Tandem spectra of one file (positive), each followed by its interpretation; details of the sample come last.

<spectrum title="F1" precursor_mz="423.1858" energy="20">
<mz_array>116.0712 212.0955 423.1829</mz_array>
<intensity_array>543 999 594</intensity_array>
<ion>"C5H10NO2+" "C7H18NO4S+" "C14H35N2O8S2+ (precursor)"</ion>
</spectrum>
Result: Best ion formula, uncertain: C14H35N2O8S2+. This ion alone may not settle the call. Estimated probability 0.68. Retention time: 544 s.

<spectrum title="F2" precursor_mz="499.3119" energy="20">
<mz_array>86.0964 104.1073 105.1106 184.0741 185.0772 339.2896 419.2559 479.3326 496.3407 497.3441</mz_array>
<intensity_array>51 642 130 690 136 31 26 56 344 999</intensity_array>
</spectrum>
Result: Small ions: 104.1073 C5H14NO+, 86.0964 C5H12N+. No formula scored well. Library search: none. The spectrum may be mixed. Retention time: 428 s.

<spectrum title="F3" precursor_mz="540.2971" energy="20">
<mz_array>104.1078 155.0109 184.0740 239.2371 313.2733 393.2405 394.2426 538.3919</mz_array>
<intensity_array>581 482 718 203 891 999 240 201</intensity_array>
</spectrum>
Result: Small ions: 104.1078 C5H14NO+. Ranked ion formulas (unconfirmed): C24H47NO10P+ (score 0.17, explains 92%). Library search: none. Retention time: 448 s.

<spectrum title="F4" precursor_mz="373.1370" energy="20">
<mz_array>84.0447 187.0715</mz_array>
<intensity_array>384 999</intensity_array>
<ion>"C4H6NO+" "C7H11N2O4+ loss of C7H10N2O4"</ion>
</spectrum>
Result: Composition C14H21N4O8+; not identified further. Likely class: Carboxylic acids and derivatives. This ion alone may not settle the call. Estimated probability 0.97. Retention time: 475 s.

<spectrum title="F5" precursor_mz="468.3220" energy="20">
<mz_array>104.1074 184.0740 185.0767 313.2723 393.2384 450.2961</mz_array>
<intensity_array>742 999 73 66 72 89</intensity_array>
<ion>"C5H14NO+" "C5H15NO4P+" "" "" "" ""</ion>
</spectrum>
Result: Best ion formula, uncertain: C23H51NO4PS+. Likely class: Organonitrogen compounds. Estimated probability 0.74. Retention time: 412 s.
Structure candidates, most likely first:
- CCCCCCCCCCCCCCCCSCCOP(=O)([O-])OCC[N+](C)(C)C as [M+H]+, p=0.18
- CCCCCCCCCCCCCCCSCCCOP(=O)(O)OCC[N+](C)(C)C as [M+H]+, p=0.06
- not listed, p=0.76

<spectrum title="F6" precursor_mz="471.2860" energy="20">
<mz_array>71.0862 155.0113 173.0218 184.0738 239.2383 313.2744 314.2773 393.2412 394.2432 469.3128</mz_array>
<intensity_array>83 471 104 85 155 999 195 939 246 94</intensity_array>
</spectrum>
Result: Precursor loses C6H6 to 393.2412. Small ions: 71.0862 C5H11+. No formula scored well. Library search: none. Retention time: 431 s.

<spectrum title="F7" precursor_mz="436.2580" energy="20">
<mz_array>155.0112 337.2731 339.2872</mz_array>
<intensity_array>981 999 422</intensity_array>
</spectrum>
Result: Probably LPA 18:2, C21H39O7P, as [M+H]+. What was isolated is the M+1 isotope of that ion. Estimated probability 0.75. Retention time: 416 s.

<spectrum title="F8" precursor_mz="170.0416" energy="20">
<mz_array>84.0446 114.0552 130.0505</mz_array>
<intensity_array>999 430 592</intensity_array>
<ion>"C4H6NO+ loss of CH3NaO3" "" "C5H8NO3+ loss of HNaO"</ion>
</spectrum>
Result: Likely formula C5H9NO4 ([M+Na]+, ion C5H9NNaO4+). This ion alone may not settle the call. Estimated probability 0.70. Retention time: 463 s.

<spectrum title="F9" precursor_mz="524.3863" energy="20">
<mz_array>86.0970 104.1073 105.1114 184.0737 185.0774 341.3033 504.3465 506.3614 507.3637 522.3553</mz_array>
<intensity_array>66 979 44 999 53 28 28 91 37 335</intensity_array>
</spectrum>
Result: Small ions: 104.1073 C5H14NO+, 86.0970 C5H12N+. No formula scored well. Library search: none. Retention time: 500 s.

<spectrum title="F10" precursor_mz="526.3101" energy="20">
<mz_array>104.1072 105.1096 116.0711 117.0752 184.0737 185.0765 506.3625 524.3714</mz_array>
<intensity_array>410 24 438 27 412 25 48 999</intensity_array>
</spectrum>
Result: Small ions: 116.0711 C5H10NO2+, 104.1072 C5H14NO+. No formula scored well. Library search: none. Retention time: 542 s.

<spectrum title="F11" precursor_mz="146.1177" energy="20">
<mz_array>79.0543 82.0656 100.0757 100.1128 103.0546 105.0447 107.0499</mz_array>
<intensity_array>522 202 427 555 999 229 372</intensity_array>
<ion>"C6H7+ loss of CH9NO2" "C5H8N+ loss of C2H8O2" "C5H10NO+ loss of C2H6O" "C6H14N+ loss of CH2O2" "" "" ""</ion>
</spectrum>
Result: Composition C7H16NO2+; not identified further. Estimated probability 0.93. The spectrum may be mixed. Retention time: 537 s.

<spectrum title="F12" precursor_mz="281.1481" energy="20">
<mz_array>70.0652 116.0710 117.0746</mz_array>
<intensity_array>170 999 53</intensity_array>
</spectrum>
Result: Small ions: 116.0710 C5H10NO2+, 70.0652 C4H8N+. Ranked ion formulas (unconfirmed): C14H21N2O4+ (score 0.21, explains 88%). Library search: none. Retention time: 541 s.

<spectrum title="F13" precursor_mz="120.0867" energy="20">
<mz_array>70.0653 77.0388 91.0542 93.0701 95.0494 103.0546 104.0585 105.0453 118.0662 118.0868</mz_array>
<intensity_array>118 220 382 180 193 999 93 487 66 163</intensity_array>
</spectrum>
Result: No formula scored well. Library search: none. Retention time: 548 s.

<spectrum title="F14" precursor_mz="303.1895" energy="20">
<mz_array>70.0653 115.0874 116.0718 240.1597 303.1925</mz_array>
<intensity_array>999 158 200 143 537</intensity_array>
<ion>"C4H8N+" "C5H11N2O+ loss of C9H16O4" "C5H10NO2+ loss of C9H17NO3" "C13H22NO3+ loss of CH5NO2" "C14H27N2O5+ (precursor)"</ion>
</spectrum>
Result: Tentatively 9-[[(1S)-4-amino-1-carboxybutyl]amino]-9-oxononanoic acid, NCCCC(NC(=O)CCCCCCCC(=O)O)C(=O)O (C14H26N2O5, [M+H]+). Likely class: Carboxylic acids and derivatives. Estimated probability 0.53. Retention time: 514 s.
Structure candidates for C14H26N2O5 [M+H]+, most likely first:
- 9-[[(1S)-4-amino-1-carboxybutyl]amino]-9-oxononanoic acid, NCCCC(NC(=O)CCCCCCCC(=O)O)C(=O)O, p=0.53
- not listed, p=0.47

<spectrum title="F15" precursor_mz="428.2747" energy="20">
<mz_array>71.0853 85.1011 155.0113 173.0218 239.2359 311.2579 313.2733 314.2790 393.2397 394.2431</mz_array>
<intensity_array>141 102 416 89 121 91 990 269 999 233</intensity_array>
<ion>"C5H11+" "C6H13+" "" "" "C16H31O+ loss of C3H12NO6P" "" "" "" "C19H38O6P+ loss of H2O + NH3" ""</ion>
</spectrum>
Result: Probably LPA 16:0, C19H39O7P, as [M+NH4]+. Estimated probability 0.76. Retention time: 442 s.

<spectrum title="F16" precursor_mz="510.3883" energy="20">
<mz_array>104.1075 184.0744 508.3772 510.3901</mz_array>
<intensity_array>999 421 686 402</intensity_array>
<ion>"C5H14NO+" "" "" "C26H57NO6P+ (precursor)"</ion>
</spectrum>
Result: Likely formula C26H56NO6P ([M+H]+, ion C26H57NO6P+). Estimated probability 0.97. The spectrum may be mixed. Retention time: 480 s.

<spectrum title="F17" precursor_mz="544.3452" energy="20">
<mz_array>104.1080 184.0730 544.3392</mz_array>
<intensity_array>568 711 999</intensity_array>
<ion>"C5H14NO+" "C5H15NO4P+" "C28H51NO7P+ (precursor)"</ion>
</spectrum>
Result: Probably LPC 20:4, C28H50NO7P, as [M+H]+. Estimated probability 0.73. Retention time: 498 s.

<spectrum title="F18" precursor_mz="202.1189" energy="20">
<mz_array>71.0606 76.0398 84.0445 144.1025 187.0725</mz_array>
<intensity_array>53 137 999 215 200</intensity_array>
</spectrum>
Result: Small ions: 76.0398 C2H6NO2+, 71.0606 C3H7N2+. Ranked ion formulas (unconfirmed): C8H16N3O3+ (score 0.38, explains 82%). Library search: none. Retention time: 485 s.

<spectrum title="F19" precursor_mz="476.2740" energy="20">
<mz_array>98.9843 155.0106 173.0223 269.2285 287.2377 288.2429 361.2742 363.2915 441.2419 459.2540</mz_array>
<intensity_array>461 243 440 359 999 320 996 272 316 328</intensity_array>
<ion>"H4O4P+" "C3H8O5P+" "" "C20H29+" "C20H31O+ loss of C3H12NO6P" "" "" "" "C23H38O6P+ loss of H2O + NH3" "C23H40O7P+ loss of NH3"</ion>
</spectrum>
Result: Best ion formula, uncertain: C23H43NO7P+. Estimated probability 0.78. Retention time: 453 s.

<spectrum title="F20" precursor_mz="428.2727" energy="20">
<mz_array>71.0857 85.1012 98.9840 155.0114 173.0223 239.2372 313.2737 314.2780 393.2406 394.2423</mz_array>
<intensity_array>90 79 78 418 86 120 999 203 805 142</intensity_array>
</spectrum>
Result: Best ion formula, uncertain: C19H43NO7P+. This ion alone may not settle the call. Retention time: 471 s.

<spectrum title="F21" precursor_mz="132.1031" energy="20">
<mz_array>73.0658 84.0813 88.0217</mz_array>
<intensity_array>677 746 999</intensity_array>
<ion>"C4H9O+ loss of C2H5NO" "C5H10N+ loss of CH4O2" ""</ion>
</spectrum>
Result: Likely formula C6H13NO2 ([M+H]+, ion C6H14NO2+). Estimated probability 0.76. Retention time: 515 s.
Structure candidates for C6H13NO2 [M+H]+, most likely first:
- CC(C)(CO)[N+]1([O-])CC1 (in silico), p=0.06
- beta-Homovaline, CC(C)C(N)CC(=O)O, p=0.05
- not listed, p=0.89

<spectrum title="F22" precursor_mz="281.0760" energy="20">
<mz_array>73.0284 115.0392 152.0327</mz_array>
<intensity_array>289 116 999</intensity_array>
<ion>"C3H5O2+" "C5H7O3+ loss of C5H7N2NaO3" "C5H7NNaO3+ loss of C5H7NO3"</ion>
</spectrum>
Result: Composition C10H14N2NaO6+; not identified further. This ion alone may not settle the call. Estimated probability 0.98. Retention time: 454 s.

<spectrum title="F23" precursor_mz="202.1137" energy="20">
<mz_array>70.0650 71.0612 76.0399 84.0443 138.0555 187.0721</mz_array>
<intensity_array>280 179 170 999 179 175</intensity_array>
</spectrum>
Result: Small ions: 71.0612 C3H7N2+. No formula scored well. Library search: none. Retention time: 495 s.

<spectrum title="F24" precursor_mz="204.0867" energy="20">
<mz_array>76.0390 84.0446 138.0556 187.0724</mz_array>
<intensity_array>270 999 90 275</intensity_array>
<ion>"C2H6NO2+ loss of C6H8O3" "C4H6NO+ loss of C4H8O4" "C7H8NO2+ loss of CH6O3" ""</ion>
</spectrum>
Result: Best ion formula, uncertain: C8H14NO5+. This ion alone may not settle the call. Estimated probability 0.89. Retention time: 490 s.

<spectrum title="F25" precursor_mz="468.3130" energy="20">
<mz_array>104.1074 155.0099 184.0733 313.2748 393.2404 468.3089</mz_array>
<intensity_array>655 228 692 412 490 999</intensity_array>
<ion>"C5H14NO+" "C3H8O5P+" "C5H15NO4P+" "C19H37O3+ loss of C3H10NO4P" "C19H38O6P+ loss of C3H9NO" "C22H47NO7P+ (precursor)"</ion>
</spectrum>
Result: Best ion formula, uncertain: C22H47NO7P+. Estimated probability 0.74. Retention time: 445 s.

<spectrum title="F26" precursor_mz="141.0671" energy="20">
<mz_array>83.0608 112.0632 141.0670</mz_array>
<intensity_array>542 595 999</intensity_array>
<ion>"C4H7N2+ loss of C2H2O2" "" "C6H9N2O2+ (precursor)"</ion>
</spectrum>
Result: Best ion formula, uncertain: C6H9N2O2+. Estimated probability 0.51. Retention time: 415 s.

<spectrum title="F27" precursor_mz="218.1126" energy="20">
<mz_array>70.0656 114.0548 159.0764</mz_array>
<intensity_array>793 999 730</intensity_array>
<ion>"C4H8N+ loss of C4H8N2O4" "C5H8NO2+ loss of C3H8N2O2" "C6H11N2O3+ (piece *C(CCCNC(N)=O)C(=O)O)"</ion>
</spectrum>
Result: Best structure, with high confidence: Acetylcitrulline, CC(=O)NC(CCCNC(N)=O)C(=O)O (C8H15N3O4, [M+H]+). Likely class: Carboxylic acids and derivatives. Estimated probability 0.94. Retention time: 503 s.
Structure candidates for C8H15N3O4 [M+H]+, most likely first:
- Acetylcitrulline, CC(=O)NC(CCCNC(N)=O)C(=O)O, p=0.94
- not listed, p=0.06

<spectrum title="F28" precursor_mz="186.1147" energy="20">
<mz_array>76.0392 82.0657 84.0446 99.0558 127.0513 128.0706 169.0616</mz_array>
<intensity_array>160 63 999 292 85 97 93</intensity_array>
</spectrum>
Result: Ranked ion formulas (unconfirmed): C9H16NO3+ (score 0.12, explains 63%). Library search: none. Retention time: 496 s.

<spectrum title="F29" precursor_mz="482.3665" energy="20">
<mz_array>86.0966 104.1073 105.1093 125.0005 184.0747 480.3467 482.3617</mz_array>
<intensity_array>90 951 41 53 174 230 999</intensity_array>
<ion>"C5H12N+" "C5H14NO+" "" "C2H6O4P+" "" "" "C24H53NO6P+ (precursor)"</ion>
</spectrum>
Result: Probably LPC O-16:0, C24H52NO6P, as [M+H]+. Estimated probability 0.83. Retention time: 447 s.

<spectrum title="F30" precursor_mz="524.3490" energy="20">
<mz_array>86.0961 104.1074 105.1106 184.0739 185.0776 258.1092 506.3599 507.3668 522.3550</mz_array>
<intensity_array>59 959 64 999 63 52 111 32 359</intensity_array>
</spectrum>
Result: Small ions: 104.1074 C5H14NO+, 86.0961 C5H12N+. No formula scored well. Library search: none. Retention time: 516 s.

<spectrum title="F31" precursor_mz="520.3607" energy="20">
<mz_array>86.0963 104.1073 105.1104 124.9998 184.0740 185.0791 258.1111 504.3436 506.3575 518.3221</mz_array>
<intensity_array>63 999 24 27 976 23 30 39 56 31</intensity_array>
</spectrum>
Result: Small ions: 104.1073 C5H14NO+, 86.0963 C5H12N+. No formula scored well. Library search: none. Retention time: 463 s.

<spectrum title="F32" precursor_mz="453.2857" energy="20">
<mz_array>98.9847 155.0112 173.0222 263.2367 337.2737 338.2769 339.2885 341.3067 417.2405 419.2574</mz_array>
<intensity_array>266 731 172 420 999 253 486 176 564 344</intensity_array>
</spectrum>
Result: Best ion formula, uncertain: C21H43NO7P+. What was isolated is the M+1 isotope of that ion. Estimated probability 0.55. Retention time: 475 s.

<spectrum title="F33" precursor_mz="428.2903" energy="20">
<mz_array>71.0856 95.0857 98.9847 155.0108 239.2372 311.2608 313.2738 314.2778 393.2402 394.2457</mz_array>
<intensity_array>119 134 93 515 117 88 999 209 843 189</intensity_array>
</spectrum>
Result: Small ions: 71.0856 C5H11+. No formula scored well. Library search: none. Retention time: 412 s.

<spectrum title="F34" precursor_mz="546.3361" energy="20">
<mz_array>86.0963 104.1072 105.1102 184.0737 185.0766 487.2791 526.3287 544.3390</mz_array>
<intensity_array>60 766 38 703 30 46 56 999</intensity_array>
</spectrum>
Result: Small ions: 104.1072 C5H14NO+, 86.0963 C5H12N+. No formula scored well. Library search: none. Retention time: 413 s.

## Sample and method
Source: Homo sapiens
MS platform: Bruker Impact II QqTOF
Clinical group: compensated NAFLD-related cirrhosis
Material: serum
Method: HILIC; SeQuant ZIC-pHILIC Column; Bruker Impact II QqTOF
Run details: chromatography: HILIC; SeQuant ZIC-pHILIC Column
Project: Cirrhosis-related metabolomics study
Repository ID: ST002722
